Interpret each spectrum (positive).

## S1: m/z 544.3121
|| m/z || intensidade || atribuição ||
|| 61.0292 || 3 ||  ||
|| 69.0342 || 1 ||  ||
|| 73.0291 || 3 ||  ||
|| 85.0290 || 3 ||  ||
|| 91.0395 || 4 || C3H7O3+ ||
|| 97.0288 || 2 ||  ||
|| 127.0393 || 1 ||  ||
|| 290.2114 || 21 || C18H28NO2+ ||
|| 308.2217 || 4 ||  ||
|| 364.2486 || 2 ||  ||
|| 382.2589 || 100 || C21H36NO5+ ||
|| 430.2047 || 3 ||  ||
|| 431.1880 || 3 ||  ||
|| 544.3117 || 58 || C27H46NO10+ (precursor) ||
Assignment: Best ion formula, uncertain: C27H46NO10+. (p = 0.68). Retention time: 5.7 min.

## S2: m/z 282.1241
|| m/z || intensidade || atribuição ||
|| 60.0452 || 100 || C2H6NO+ ||
|| 69.0706 || 7 || C5H9+ ||
|| 81.0706 || 5 || C6H9+ ||
|| 84.9602 || 11 ||  ||
|| 85.0652 || 16 || C5H9O+ ||
|| 93.0703 || 5 || C7H9+ ||
|| 95.0859 || 5 || C7H11+ ||
|| 109.1016 || 5 ||  ||
|| 125.0962 || 5 ||  ||
|| 135.0805 || 5 || C9H11O+ ||
|| 136.0758 || 19 || C8H10NO+ ||
|| 151.1120 || 8 ||  ||
|| 180.1017 || 5 ||  ||
|| 195.0918 || 58 || C13H11N2+ loss of C3H5NO2 ||
|| 217.9527 || 7 ||  ||
|| 222.1137 || 6 ||  ||
|| 231.0907 || 14 ||  ||
|| 234.9618 || 6 ||  ||
|| 235.9625 || 22 ||  ||
|| 250.0732 || 6 ||  ||
|| 250.0966 || 35 ||  ||
|| 258.9370 || 9 ||  ||
|| 259.0849 || 38 ||  ||
|| 264.1268 || 6 ||  ||
|| 264.1575 || 8 ||  ||
|| 276.9468 || 5 ||  ||
|| 277.0960 || 6 ||  ||
|| 282.1260 || 82 || C16H16N3O2+ (precursor) ||
Assignment: Best ion formula, uncertain: C16H16N3O2+. (p = 0.61). Retention time: 5.8 min.

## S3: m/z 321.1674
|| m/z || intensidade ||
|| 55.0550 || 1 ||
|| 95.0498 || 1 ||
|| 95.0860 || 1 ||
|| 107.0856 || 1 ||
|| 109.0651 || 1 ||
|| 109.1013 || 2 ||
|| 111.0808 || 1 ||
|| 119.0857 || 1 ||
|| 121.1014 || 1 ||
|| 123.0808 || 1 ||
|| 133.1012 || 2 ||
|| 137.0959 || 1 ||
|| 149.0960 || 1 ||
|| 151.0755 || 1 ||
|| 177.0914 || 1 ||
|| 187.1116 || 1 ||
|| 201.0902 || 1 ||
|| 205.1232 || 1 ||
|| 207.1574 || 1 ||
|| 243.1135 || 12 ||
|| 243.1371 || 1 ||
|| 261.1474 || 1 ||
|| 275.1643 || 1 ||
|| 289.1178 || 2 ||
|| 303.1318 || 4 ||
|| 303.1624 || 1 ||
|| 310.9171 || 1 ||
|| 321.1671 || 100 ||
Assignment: Best ion formula, uncertain: C16H26NaO5+. Retention time: 6.1 min.

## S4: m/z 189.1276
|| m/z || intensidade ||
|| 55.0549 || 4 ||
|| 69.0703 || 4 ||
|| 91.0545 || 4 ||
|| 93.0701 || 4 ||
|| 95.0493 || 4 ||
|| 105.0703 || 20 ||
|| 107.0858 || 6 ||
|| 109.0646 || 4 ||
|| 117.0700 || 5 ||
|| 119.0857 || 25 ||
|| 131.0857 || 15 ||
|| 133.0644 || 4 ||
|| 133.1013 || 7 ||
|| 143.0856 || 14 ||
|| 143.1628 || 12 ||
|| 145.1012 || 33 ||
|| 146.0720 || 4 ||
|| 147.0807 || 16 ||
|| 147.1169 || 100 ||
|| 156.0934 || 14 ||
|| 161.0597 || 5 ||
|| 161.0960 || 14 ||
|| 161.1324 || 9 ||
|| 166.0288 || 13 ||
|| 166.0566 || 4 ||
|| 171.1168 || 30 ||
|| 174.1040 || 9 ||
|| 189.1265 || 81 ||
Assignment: Losses from the precursor: H2O to 171.1168, C2H4 to 161.0960, C2H2O to 147.1169, C3H6 to 147.0807. Ranked ion formulas (unconfirmed): C13H17O+, score 0.97. If C13H17O+: assigned ions: 171.1168 C13H15+, 161.1324 C12H17+, 161.0960 C11H13O+, 147.1169 C11H15+, 147.0807 C10H11O+, 145.1012 C11H13+, 143.0856 C11H11+, 133.1013 C10H13+, 131.0857 C10H11+, 119.0857 C9H11+, 117.0700 C9H9+, 109.0646 C7H9O+, 107.0858 C8H11+, 105.0703 C8H9+, 95.0493 C6H7O+, 93.0701 C7H9+, 91.0545 C7H7+. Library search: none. Retention time: 5.7 min.

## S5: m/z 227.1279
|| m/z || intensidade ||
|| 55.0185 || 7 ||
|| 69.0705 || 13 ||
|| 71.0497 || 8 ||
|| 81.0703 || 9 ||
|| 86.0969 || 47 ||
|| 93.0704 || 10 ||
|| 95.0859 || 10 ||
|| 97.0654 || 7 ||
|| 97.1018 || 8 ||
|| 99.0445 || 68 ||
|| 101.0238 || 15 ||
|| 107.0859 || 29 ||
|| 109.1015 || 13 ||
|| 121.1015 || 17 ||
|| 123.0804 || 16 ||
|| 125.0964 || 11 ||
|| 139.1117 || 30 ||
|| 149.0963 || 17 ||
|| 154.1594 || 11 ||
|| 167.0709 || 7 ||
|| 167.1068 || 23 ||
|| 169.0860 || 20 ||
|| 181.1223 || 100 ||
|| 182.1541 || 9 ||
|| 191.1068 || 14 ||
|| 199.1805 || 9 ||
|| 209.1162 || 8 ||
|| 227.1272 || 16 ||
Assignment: Losses from the precursor: 2 H2O to 191.1068, CH2O2 to 181.1223, C2H4O2 to 167.1068, C5H8O4 to 95.0859. Fragments with one fitting formula: 167.0709 C9H11O3+, 149.0963 C10H13O+, 139.1117 C9H15O+, 125.0964 C8H13O+, 123.0804 C8H11O+, 121.1015 C9H13+, 109.1015 C8H13+, 107.0859 C8H11+, 101.0238 C4H5O3+, 99.0445 C5H7O2+, 97.1018 C7H13+, 97.0654 C6H9O+, 95.0859 C7H11+, 93.0704 C7H9+, 86.0969 C5H12N+, 81.0703 C6H9+, 71.0497 C4H7O+, 69.0705 C5H9+, 55.0185 C3H3O+. No confident formula. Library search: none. Retention time: 5.7 min.

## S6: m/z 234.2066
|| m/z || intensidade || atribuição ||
|| 56.0503 || 4 || C3H6N+ ||
|| 57.0706 || 3 || C4H9+ ||
|| 58.0659 || 4 || C3H8N+ ||
|| 60.0453 || 1 ||  ||
|| 69.0708 || 1 ||  ||
|| 71.0861 || 3 || C5H11+ ||
|| 74.0607 || 7 || C3H8NO+ ||
|| 84.9602 || 15 ||  ||
|| 86.0604 || 1 ||  ||
|| 88.0762 || 4 || C4H10NO+ ||
|| 98.0608 || 1 ||  ||
|| 102.9706 || 3 ||  ||
|| 118.0866 || 3 || C5H12NO2+ ||
|| 120.9813 || 2 ||  ||
|| 122.0814 || 8 || C4H12NO3+ ||
|| 136.0758 || 1 ||  ||
|| 137.0962 || 1 ||  ||
|| 186.1854 || 39 || C11H24NO+ loss of CH4O2 ||
|| 192.9405 || 1 ||  ||
|| 202.1235 || 1 ||  ||
|| 208.9542 || 1 ||  ||
|| 210.9506 || 18 ||  ||
|| 216.1377 || 2 ||  ||
|| 216.1748 || 1 ||  ||
|| 216.1958 || 1 ||  ||
|| 226.9652 || 1 ||  ||
|| 228.9613 || 26 ||  ||
|| 234.2063 || 100 || C12H28NO3+ (precursor) ||
Assignment: Best ion formula, uncertain: C12H28NO3+. This ion alone may not settle the call. (p = 0.77). Retention time: 5.8 min.

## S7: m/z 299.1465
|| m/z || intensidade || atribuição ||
|| 67.0551 || 2 || C5H7+ ||
|| 69.0706 || 3 || C5H9+ ||
|| 81.0702 || 6 || C6H9+ ||
|| 83.0498 || 2 || C5H7O+ ||
|| 83.0862 || 2 || C6H11+ ||
|| 93.0704 || 3 || C7H9+ ||
|| 95.0861 || 4 || C7H11+ ||
|| 98.0606 || 3 ||  ||
|| 99.0446 || 3 || C5H7O2+ ||
|| 99.0921 || 13 ||  ||
|| 107.0858 || 4 || C8H11+ ||
|| 109.0656 || 3 || C7H9O+ ||
|| 109.1016 || 3 || C8H13+ ||
|| 111.0810 || 2 || C7H11O+ ||
|| 119.0857 || 2 || C9H11+ ||
|| 121.0643 || 2 || C8H9O+ ||
|| 123.0813 || 2 || C8H11O+ ||
|| 123.1171 || 3 || C9H15+ ||
|| 125.0963 || 3 || C8H13O+ ||
|| 135.0803 || 2 || C9H11O+ ||
|| 143.1543 || 5 ||  ||
|| 151.0755 || 2 || C9H11O2+ ||
|| 155.1183 || 2 ||  ||
|| 173.0969 || 2 || C12H13O+ ||
|| 189.0913 || 2 || C12H13O2+ ||
|| 234.9624 || 2 ||  ||
|| 281.2227 || 7 ||  ||
|| 299.1470 || 100 || C13H24NaO6+ (precursor) ||
Assignment: Best ion formula, uncertain: C13H24NaO6+. This ion alone may not settle the call. (p = 0.59). Retention time: 6.2 min.

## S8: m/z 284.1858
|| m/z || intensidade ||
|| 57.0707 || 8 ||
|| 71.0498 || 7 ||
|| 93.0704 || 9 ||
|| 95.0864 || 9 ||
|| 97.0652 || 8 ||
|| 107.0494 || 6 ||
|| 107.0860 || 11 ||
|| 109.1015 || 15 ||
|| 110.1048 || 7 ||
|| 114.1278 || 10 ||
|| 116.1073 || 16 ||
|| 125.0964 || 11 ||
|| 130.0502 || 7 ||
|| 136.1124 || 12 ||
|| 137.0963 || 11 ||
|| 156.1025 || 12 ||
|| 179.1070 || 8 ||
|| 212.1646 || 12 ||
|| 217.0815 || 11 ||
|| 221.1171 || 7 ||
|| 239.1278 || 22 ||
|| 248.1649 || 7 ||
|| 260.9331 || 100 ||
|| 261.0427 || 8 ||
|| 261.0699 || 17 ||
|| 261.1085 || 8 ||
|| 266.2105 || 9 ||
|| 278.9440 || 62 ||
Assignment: Best ion formula, uncertain: C15H26NO4+. Retention time: 6.1 min.

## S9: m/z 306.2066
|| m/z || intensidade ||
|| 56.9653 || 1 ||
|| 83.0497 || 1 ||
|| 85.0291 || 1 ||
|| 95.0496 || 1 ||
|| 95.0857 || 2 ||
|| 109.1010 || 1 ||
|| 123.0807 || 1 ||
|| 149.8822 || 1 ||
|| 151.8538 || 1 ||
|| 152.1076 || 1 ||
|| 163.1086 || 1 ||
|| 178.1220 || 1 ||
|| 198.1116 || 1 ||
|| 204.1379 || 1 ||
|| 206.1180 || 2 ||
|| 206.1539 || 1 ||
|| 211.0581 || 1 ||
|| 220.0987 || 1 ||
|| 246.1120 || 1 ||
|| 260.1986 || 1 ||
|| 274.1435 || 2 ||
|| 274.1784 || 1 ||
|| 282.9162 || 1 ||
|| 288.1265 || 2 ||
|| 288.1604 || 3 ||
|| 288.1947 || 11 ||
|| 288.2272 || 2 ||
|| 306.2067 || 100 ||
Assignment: C18H28NO3+; most likely C18H27NO3 as [M+H]+. No structure assigned. Retention time: 6.1 min.

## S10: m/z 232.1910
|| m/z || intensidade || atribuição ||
|| 56.0503 || 1 ||  ||
|| 57.0707 || 3 || C4H9+ ||
|| 69.0706 || 2 ||  ||
|| 70.0659 || 1 ||  ||
|| 71.0861 || 3 || C5H11+ ||
|| 73.0291 || 7 || C3H5O2+ ||
|| 84.0450 || 1 ||  ||
|| 86.0607 || 1 ||  ||
|| 95.0861 || 2 ||  ||
|| 97.0652 || 4 || C6H9O+ ||
|| 101.0965 || 4 || C6H13O+ ||
|| 102.0554 || 18 || C4H8NO2+ ||
|| 103.0633 || 1 ||  ||
|| 113.0964 || 2 || C7H13O+ ||
|| 116.0709 || 55 || C5H10NO2+ ||
|| 120.0658 || 1 ||  ||
|| 129.0912 || 29 || C7H13O2+ ||
|| 137.0965 || 1 ||  ||
|| 154.1592 || 1 ||  ||
|| 155.1067 || 16 || C9H15O2+ loss of C3H11NO ||
|| 157.0861 || 10 ||  ||
|| 197.1176 || 1 ||  ||
|| 208.9550 || 3 ||  ||
|| 214.1799 || 4 || C12H24NO2+ loss of H2O ||
|| 215.1277 || 7 ||  ||
|| 215.1882 || 1 ||  ||
|| 226.9656 || 2 ||  ||
|| 232.1907 || 100 || C12H26NO3+ (precursor) ||
Assignment: Best ion formula, uncertain: C12H26NO3+. (p = 0.78). Retention time: 5.9 min.

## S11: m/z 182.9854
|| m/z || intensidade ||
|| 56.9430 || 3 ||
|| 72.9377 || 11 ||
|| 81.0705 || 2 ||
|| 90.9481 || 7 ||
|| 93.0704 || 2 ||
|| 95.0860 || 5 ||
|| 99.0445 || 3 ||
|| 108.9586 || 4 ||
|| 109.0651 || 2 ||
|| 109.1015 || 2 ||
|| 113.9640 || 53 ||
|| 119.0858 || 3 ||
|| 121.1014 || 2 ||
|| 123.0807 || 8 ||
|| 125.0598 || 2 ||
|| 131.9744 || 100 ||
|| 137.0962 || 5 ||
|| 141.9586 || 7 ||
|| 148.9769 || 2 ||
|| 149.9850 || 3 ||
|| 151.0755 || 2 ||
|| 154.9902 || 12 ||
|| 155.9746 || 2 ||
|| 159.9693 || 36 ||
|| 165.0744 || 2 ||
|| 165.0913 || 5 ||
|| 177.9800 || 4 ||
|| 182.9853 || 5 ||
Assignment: Likely inorganic or metal-containing ion. A better scan would help confirm this. (p = 0.78). Retention time: 5.6 min.

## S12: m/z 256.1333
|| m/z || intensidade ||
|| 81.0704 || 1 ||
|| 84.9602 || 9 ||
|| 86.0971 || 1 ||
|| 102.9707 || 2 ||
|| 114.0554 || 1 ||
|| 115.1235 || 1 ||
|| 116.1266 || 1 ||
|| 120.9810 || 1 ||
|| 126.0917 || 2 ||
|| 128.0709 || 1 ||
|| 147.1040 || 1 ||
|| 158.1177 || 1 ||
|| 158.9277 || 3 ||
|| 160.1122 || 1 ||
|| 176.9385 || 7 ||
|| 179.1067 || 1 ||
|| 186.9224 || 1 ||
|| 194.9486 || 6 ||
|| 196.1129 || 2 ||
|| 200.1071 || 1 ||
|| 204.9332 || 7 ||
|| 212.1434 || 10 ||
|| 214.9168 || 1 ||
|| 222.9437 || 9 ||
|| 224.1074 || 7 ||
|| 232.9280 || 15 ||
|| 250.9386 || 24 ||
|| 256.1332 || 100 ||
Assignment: Best ion formula, uncertain: C16H18NO2+. The call may need more than this one scan. Retention time: 5.7 min.

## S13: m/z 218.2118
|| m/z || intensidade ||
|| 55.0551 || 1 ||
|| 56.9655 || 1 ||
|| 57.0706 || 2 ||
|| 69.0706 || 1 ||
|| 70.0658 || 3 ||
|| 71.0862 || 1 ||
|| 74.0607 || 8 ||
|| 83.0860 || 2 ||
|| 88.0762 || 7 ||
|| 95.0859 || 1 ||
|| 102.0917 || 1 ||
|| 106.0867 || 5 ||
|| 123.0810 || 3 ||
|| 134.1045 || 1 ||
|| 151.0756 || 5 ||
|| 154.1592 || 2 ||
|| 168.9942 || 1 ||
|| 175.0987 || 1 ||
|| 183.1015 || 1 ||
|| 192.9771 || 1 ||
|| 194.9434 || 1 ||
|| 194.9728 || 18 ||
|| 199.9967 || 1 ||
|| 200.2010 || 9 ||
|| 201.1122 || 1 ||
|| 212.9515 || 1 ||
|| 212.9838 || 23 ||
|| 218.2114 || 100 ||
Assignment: Composition C12H28NO2+; not identified further. Retention time: 5.8 min.

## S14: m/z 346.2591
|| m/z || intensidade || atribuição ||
|| 60.0452 || 100 || C2H6NO+ ||
|| 71.0863 || 1 ||  ||
|| 81.0705 || 1 ||  ||
|| 99.0808 || 4 || C6H11O+ ||
|| 109.1017 || 2 ||  ||
|| 113.0602 || 1 ||  ||
|| 122.0604 || 16 || C7H8NO+ ||
|| 125.0962 || 2 ||  ||
|| 139.1118 || 3 ||  ||
|| 142.1228 || 7 || C8H16NO+ ||
|| 155.1069 || 1 ||  ||
|| 160.1335 || 12 || C8H18NO2+ ||
|| 165.1279 || 1 ||  ||
|| 173.1175 || 13 || C9H17O3+ ||
|| 189.1128 || 2 ||  ||
|| 193.1231 || 2 ||  ||
|| 196.1334 || 5 ||  ||
|| 211.1329 || 9 ||  ||
|| 214.1436 || 4 ||  ||
|| 232.1546 || 5 || C11H22NO4+ ||
|| 293.2122 || 2 ||  ||
|| 322.9344 || 2 ||  ||
|| 328.2488 || 1 ||  ||
|| 346.2592 || 17 || C18H36NO5+ (precursor) ||
Assignment: C18H36NO5+; most likely C18H35NO5 as [M+H]+. No structure assigned. A better scan would help confirm this. (p = 0.73). Retention time: 6.1 min.

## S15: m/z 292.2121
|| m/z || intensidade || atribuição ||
|| 55.0185 || 14 || C3H3O+ ||
|| 57.0344 || 5 || C3H5O+ ||
|| 59.0499 || 32 || C3H7O+ ||
|| 70.0655 || 5 ||  ||
|| 73.0291 || 7 || C3H5O2+ ||
|| 93.0703 || 5 || C7H9+ ||
|| 95.0855 || 5 || C7H11+ ||
|| 113.0600 || 100 || C6H9O2+ ||
|| 117.0912 || 13 || C6H13O2+ ||
|| 131.0700 || 8 || C6H11O3+ ||
|| 133.1012 || 5 || C10H13+ ||
|| 136.0621 || 31 ||  ||
|| 138.0549 || 5 ||  ||
|| 149.0957 || 5 || C10H13O+ ||
|| 151.0760 || 4 || C9H11O2+ ||
|| 180.1388 || 4 || C11H18NO+ ||
|| 194.1174 || 7 || C11H16NO2+ loss of C3H14O3 ||
|| 208.1696 || 7 || C13H22NO+ loss of CH8O4 ||
|| 223.1806 || 9 ||  ||
|| 232.0959 || 6 ||  ||
|| 232.1319 || 5 ||  ||
|| 246.1115 || 9 ||  ||
|| 246.1858 || 5 ||  ||
|| 251.0864 || 16 ||  ||
|| 260.0901 || 5 ||  ||
|| 274.1441 || 12 ||  ||
|| 274.1831 || 17 ||  ||
|| 274.2163 || 10 ||  ||
Assignment: C14H30NO5+; most likely C14H26O5 as [M+NH4]+. No structure assigned. A better scan would help confirm this. (p = 0.90). Retention time: 6.1 min.

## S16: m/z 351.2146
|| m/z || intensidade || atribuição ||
|| 90.9772 || 3 ||  ||
|| 95.0857 || 1 || C7H11+ ||
|| 107.0860 || 1 || C8H11+ ||
|| 125.0593 || 1 || C7H9O2+ ||
|| 147.1166 || 1 || C11H15+ ||
|| 167.0686 || 2 || C7H12NaO3+ ||
|| 203.1068 || 1 ||  ||
|| 207.1357 || 2 || C11H20NaO2+ ||
|| 225.1093 || 1 ||  ||
|| 232.9287 || 1 ||  ||
|| 251.1260 || 1 || C12H20NaO4+ ||
|| 273.1475 || 1 ||  ||
|| 319.0829 || 1 ||  ||
|| 333.1102 || 1 ||  ||
|| 333.2037 || 12 || C18H30NaO4+ loss of H2O ||
|| 351.2149 || 100 || C18H32NaO5+ (precursor) ||
Assignment: Best ion formula, uncertain: C18H32NaO5+. (p = 0.80). Retention time: 5.8 min.

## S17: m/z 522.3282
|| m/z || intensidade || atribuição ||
|| 55.0549 || 3 ||  ||
|| 56.0500 || 2 ||  ||
|| 58.0369 || 2 ||  ||
|| 61.0291 || 1 ||  ||
|| 69.0705 || 2 ||  ||
|| 85.0290 || 2 ||  ||
|| 91.0395 || 3 ||  ||
|| 97.1017 || 2 ||  ||
|| 109.1016 || 4 ||  ||
|| 114.1280 || 100 || C7H16N+ ||
|| 137.0963 || 1 ||  ||
|| 154.1227 || 18 || C9H16NO+ ||
|| 156.1385 || 1 ||  ||
|| 172.1331 || 2 ||  ||
|| 228.1595 || 10 || C12H22NO3+ ||
|| 229.1435 || 10 || C12H21O4+ ||
|| 246.1700 || 52 || C12H24NO4+ ||
|| 258.1707 || 2 ||  ||
|| 276.1804 || 2 ||  ||
|| 360.2745 || 16 || C19H38NO5+ ||
|| 390.2127 || 1 ||  ||
|| 408.2226 || 12 ||  ||
|| 522.3281 || 39 || C25H48NO10+ (precursor) ||
Assignment: Best ion formula, uncertain: C25H48NO10+. (p = 0.58). Retention time: 5.7 min.

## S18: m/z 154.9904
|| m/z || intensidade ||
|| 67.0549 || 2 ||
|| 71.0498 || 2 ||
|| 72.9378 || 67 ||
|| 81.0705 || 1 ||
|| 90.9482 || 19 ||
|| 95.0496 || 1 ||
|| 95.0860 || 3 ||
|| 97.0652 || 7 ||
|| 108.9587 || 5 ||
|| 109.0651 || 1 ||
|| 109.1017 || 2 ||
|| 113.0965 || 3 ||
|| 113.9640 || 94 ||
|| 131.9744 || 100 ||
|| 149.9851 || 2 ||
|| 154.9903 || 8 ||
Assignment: Likely inorganic or metal-containing ion. (p = 0.80). Retention time: 5.8 min.

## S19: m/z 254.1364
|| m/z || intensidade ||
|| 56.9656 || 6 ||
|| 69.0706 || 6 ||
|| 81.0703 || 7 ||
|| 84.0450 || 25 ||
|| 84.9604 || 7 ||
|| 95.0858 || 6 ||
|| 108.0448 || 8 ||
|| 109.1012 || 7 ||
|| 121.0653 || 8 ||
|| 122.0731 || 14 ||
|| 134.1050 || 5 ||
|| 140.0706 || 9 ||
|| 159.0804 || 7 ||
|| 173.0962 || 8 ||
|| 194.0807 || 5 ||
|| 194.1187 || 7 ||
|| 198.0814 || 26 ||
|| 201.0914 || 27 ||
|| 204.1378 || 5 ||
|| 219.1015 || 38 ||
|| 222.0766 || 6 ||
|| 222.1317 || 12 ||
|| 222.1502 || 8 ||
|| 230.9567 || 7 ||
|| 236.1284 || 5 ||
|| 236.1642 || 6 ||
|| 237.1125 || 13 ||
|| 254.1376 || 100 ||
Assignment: Composition C11H21NNaO4+; not identified further. This ion alone may not settle the call. Retention time: 5.6 min.

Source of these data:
Source given for the study: environmental samples
Extract: PPL solid-phase extraction
Method: laboratory 7
Material: algae extract
Dataset: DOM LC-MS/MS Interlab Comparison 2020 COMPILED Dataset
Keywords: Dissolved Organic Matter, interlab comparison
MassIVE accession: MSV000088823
